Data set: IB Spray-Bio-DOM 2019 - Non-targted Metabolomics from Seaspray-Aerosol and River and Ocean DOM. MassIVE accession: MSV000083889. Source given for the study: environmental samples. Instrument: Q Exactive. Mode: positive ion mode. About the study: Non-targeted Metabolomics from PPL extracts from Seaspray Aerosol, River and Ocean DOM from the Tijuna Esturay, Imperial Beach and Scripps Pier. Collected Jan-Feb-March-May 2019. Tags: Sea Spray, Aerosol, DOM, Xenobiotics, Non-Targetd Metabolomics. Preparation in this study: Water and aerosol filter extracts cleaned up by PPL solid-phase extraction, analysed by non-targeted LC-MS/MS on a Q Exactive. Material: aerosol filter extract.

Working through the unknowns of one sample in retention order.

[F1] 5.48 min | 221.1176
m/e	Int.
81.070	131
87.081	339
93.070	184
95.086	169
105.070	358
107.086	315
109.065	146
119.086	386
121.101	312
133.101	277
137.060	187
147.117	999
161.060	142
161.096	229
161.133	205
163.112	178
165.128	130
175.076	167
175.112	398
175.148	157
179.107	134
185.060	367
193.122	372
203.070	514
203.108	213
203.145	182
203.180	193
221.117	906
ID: C13H17O3+; most likely C13H16O3 as [M+H]+. No structure assigned.
Annotated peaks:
81.070 C6H9+
87.081 C5H11O+
93.070 C7H9+
95.086 C7H11+
105.070 C8H9+
107.086 C8H11+
109.065 C7H9O+
119.086 C9H11+
137.060 C8H9O2+
147.117 C11H15+
161.060 C10H9O2+
161.096 C11H13O+
163.112 C11H15O+
165.128 C11H17O+
175.076 C11H11O2+
175.112 C12H15O+
179.107 C11H15O2+
193.122 C12H17O2+
221.117 C13H17O3+ precursor

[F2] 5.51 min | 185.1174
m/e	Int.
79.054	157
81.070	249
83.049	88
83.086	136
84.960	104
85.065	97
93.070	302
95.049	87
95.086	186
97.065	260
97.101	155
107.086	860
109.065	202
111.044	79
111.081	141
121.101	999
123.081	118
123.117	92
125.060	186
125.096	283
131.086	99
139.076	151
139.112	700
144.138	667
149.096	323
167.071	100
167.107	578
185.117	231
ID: C10H17O3+; most likely C10H16O3 as [M+H]+. No structure assigned.
Annotated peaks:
79.054 C6H7+
81.070 C6H9+
83.049 C5H7O+
83.086 C6H11+
85.065 C5H9O+
93.070 C7H9+
95.049 C6H7O+
95.086 C7H11+
97.065 C6H9O+
97.101 C7H13+
107.086 C8H11+
109.065 C7H9O+
111.044 C6H7O2+
111.081 C7H11O+
123.117 C9H15+
125.060 C7H9O2+
125.096 C8H13O+
131.086 C10H11+
139.076 C8H11O2+
139.112 C9H15O+
149.096 C10H13O+
167.107 C10H15O2+
185.117 C10H17O3+ precursor

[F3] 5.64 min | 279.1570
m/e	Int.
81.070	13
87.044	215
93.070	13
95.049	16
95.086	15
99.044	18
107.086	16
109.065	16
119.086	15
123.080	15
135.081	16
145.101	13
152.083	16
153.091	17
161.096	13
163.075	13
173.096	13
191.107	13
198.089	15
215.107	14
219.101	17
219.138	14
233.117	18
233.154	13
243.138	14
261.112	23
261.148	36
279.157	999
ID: A weak lead: FA 14:2;O2, C14H24O4, [M+Na]+. Another ion of the same compound would help confirm this.
Annotated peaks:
81.070 C6H9+
87.044 C4H7O2+
93.070 C7H9+
95.049 C6H7O+
95.086 C7H11+
99.044 C5H7O2+
107.086 C8H11+
109.065 C7H9O+
119.086 C9H11+
135.081 C9H11O+
145.101 C11H13+
153.091 C9H13O2+
161.096 C11H13O+
173.096 C12H13O+
191.107 C12H15O2+
219.138 C14H19O2+
279.157 C14H24NaO4+ precursor

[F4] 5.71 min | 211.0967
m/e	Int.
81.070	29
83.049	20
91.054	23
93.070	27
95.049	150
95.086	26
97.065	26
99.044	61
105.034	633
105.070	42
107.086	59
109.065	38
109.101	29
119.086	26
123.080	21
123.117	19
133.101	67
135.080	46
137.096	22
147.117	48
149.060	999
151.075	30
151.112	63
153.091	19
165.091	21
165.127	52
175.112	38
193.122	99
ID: Tentatively 2-(2-Hydroxyethoxy)ethyl benzoate, O=C(OCCOCCO)c1ccccc1 (C11H14O4, [M+H]+). Likely class: Benzene and substituted derivatives.
Ranked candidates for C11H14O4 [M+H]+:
0.56 2-(2-Hydroxyethoxy)ethyl benzoate, O=C(OCCOCCO)c1ccccc1
0.44 none of these
Annotated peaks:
95.049 C6H7O+
99.044 C5H7O2+
105.034 C7H5O+
105.070 C8H9+
107.086 C8H11+
135.080 C9H11O+
149.060 C9H9O2+

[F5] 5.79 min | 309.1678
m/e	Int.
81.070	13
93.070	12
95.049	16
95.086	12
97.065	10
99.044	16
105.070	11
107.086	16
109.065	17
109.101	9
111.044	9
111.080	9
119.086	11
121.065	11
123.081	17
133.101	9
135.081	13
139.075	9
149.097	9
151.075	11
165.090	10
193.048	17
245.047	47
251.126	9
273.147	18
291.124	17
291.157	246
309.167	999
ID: Formula candidates: C15H26NaO5+ 0.57. The first would be C15H26O5 as [M+Na]+. Assuming C15H26NaO5+: assigned ions: 291.157 C15H24NaO4+, 193.048 C8H10NaO4+, 165.090 C10H13O2+, 151.075 C9H11O2+, 135.081 C9H11O+, 121.065 C8H9O+, 119.086 C9H11+, 109.065 C7H9O+, 107.086 C8H11+, 105.070 C8H9+, 99.044 C5H7O2+, 95.086 C7H11+, 95.049 C6H7O+, 93.070 C7H9+, 81.070 C6H9+. Losses from the precursor: H2O to 291.157.

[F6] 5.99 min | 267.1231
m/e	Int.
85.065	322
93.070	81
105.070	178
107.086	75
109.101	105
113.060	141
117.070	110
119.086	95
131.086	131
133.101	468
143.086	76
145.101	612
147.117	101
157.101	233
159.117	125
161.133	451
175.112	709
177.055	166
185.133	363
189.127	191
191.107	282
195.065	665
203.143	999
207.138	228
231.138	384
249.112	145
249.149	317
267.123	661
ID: The ion is C14H19O5+.
Annotated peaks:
85.065 C5H9O+
93.070 C7H9+
105.070 C8H9+
107.086 C8H11+
109.101 C8H13+
113.060 C6H9O2+
117.070 C9H9+
119.086 C9H11+
131.086 C10H11+
143.086 C11H11+
145.101 C11H13+
147.117 C11H15+
157.101 C12H13+
159.117 C12H15+
161.133 C12H17+
175.112 C12H15O+
177.055 C10H9O3+
189.127 C13H17O+
191.107 C12H15O2+
195.065 C10H11O4+
249.112 C14H17O4+
267.123 C14H19O5+ precursor

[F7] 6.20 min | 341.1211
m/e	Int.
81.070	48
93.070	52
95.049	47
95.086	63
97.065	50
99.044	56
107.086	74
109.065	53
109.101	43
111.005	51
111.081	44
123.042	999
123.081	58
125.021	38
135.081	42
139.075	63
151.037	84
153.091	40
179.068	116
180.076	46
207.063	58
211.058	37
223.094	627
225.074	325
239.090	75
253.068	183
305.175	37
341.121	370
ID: C14H22NaO8+; most likely C14H22O8 as [M+Na]+. No structure assigned.
Annotated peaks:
81.070 C6H9+
93.070 C7H9+
95.049 C6H7O+
95.086 C7H11+
97.065 C6H9O+
99.044 C5H7O2+
107.086 C8H11+
109.065 C7H9O+
109.101 C8H13+
111.005 C3H4NaO3+
111.081 C7H11O+
123.042 C5H8NaO2+
135.081 C9H11O+
139.075 C8H11O2+
151.037 C6H8NaO3+
153.091 C9H13O2+
179.068 C8H12NaO3+
207.063 C9H12NaO4+
223.094 C10H16NaO4+
225.074 C9H14NaO5+
239.090 C10H16NaO5+
253.068 C10H14NaO6+
341.121 C14H22NaO8+ precursor

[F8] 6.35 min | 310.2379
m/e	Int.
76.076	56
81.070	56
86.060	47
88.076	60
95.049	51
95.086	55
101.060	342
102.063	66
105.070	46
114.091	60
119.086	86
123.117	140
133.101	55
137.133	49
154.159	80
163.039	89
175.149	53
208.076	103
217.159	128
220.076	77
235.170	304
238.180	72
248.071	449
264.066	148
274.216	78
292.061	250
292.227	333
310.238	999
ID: Best ion formula, uncertain: C18H32NO3+.
Annotated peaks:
76.076 C3H10NO+
81.070 C6H9+
86.060 C4H8NO+
88.076 C4H10NO+
95.049 C6H7O+
95.086 C7H11+
101.060 C5H9O2+
105.070 C8H9+
114.091 C6H12NO+
119.086 C9H11+
123.117 C9H15+
137.133 C10H17+
154.159 C10H20N+
175.149 C13H19+
217.159 C15H21O+
235.170 C15H23O2+
238.180 C14H24NO2+
274.216 C18H28NO+
292.227 C18H30NO2+
310.238 C18H32NO3+ precursor

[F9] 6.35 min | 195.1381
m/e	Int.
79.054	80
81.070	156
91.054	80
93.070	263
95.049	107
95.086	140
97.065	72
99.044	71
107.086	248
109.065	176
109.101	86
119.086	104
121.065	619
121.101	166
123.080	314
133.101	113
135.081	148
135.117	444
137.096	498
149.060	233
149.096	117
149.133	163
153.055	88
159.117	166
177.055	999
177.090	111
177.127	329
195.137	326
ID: The ion is C12H19O2+.
Annotated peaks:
79.054 C6H7+
81.070 C6H9+
91.054 C7H7+
93.070 C7H9+
95.049 C6H7O+
95.086 C7H11+
97.065 C6H9O+
99.044 C5H7O2+
107.086 C8H11+
109.065 C7H9O+
109.101 C8H13+
119.086 C9H11+
121.065 C8H9O+
135.081 C9H11O+
135.117 C10H15+
137.096 C9H13O+
149.096 C10H13O+
149.133 C11H17+
159.117 C12H15+
177.127 C12H17O+
195.137 C12H19O2+ precursor

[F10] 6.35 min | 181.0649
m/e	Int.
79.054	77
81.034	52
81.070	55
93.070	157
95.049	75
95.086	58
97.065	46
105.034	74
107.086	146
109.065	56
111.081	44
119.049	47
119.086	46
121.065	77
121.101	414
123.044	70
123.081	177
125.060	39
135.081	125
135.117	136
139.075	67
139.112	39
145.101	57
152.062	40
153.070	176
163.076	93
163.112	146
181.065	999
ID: Best ion formula, uncertain: C13H9O+.

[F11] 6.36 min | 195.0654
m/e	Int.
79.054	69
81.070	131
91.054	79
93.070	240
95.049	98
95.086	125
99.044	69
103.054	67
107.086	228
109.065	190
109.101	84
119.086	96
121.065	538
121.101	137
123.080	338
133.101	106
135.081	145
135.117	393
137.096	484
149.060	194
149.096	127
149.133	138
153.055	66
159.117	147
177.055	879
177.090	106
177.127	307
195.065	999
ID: C10H11O4+; most likely C10H10O4 as [M+H]+. No structure assigned.
Annotated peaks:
79.054 C6H7+
81.070 C6H9+
91.054 C7H7+
93.070 C7H9+
95.049 C6H7O+
95.086 C7H11+
99.044 C5H7O2+
103.054 C8H7+
107.086 C8H11+
109.065 C7H9O+
121.065 C8H9O+
149.060 C9H9O2+
153.055 C8H9O3+
177.055 C10H9O3+
195.065 C10H11O4+ precursor

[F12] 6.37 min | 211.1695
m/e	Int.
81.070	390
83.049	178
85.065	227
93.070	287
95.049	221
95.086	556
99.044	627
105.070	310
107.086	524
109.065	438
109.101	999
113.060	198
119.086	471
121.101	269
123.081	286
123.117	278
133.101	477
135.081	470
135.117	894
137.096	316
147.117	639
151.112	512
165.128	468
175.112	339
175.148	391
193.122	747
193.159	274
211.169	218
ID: C13H23O2+; most likely C13H22O2 as [M+H]+. No structure assigned.
Annotated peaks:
81.070 C6H9+
83.049 C5H7O+
85.065 C5H9O+
93.070 C7H9+
95.049 C6H7O+
95.086 C7H11+
99.044 C5H7O2+
105.070 C8H9+
107.086 C8H11+
109.065 C7H9O+
109.101 C8H13+
113.060 C6H9O2+
123.117 C9H15+
135.117 C10H15+
137.096 C9H13O+
147.117 C11H15+
151.112 C10H15O+
165.128 C11H17O+
175.148 C13H19+
193.159 C13H21O+
211.169 C13H23O2+ precursor

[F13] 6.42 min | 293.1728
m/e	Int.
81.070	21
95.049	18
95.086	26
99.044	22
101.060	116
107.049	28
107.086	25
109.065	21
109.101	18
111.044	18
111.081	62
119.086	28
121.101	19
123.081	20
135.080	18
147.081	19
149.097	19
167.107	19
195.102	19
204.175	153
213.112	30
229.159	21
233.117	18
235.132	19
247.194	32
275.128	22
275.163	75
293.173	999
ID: C15H26NaO4+; most likely C15H26O4 as [M+Na]+. No structure assigned.
Annotated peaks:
81.070 C6H9+
95.049 C6H7O+
95.086 C7H11+
99.044 C5H7O2+
101.060 C5H9O2+
107.049 C7H7O+
107.086 C8H11+
109.065 C7H9O+
109.101 C8H13+
111.044 C6H7O2+
111.081 C7H11O+
119.086 C9H11+
135.080 C9H11O+
147.081 C10H11O+
149.097 C10H13O+
167.107 C10H15O2+
195.102 C11H15O3+
213.112 C11H17O4+
275.163 C15H24NaO3+
293.173 C15H26NaO4+ precursor

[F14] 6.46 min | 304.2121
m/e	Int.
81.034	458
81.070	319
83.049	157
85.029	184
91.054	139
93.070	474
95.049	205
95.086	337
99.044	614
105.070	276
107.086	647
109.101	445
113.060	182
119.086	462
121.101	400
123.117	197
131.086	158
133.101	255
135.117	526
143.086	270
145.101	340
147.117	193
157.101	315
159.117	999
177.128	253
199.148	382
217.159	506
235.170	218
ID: Best ion formula, uncertain: C15H30NO5+. This spectrum alone may not be enough to confirm it.
Annotated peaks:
81.034 C5H5O+
81.070 C6H9+
83.049 C5H7O+
85.029 C4H5O2+
91.054 C7H7+
93.070 C7H9+
95.049 C6H7O+
95.086 C7H11+
99.044 C5H7O2+
105.070 C8H9+
107.086 C8H11+
109.101 C8H13+
113.060 C6H9O2+
119.086 C9H11+
123.117 C9H15+
131.086 C10H11+
135.117 C10H15+
143.086 C11H11+
145.101 C11H13+
147.117 C11H15+
157.101 C12H13+
159.117 C12H15+
177.128 C12H17O+

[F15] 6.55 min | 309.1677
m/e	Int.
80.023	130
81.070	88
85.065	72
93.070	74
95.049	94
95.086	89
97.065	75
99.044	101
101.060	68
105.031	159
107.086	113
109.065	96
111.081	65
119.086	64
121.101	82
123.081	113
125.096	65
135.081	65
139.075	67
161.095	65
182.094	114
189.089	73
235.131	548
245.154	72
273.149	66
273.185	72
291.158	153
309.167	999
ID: Best ion formula, uncertain: C15H26NaO5+.
Annotated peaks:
81.070 C6H9+
85.065 C5H9O+
93.070 C7H9+
95.049 C6H7O+
95.086 C7H11+
97.065 C6H9O+
99.044 C5H7O2+
101.060 C5H9O2+
105.031 C5H6NaO+
107.086 C8H11+
109.065 C7H9O+
111.081 C7H11O+
119.086 C9H11+
125.096 C8H13O+
135.081 C9H11O+
139.075 C8H11O2+
161.095 C11H13O+
182.094 C10H14O3+•
189.089 C10H14NaO2+
235.131 C12H20NaO3+
309.167 C15H26NaO5+ precursor
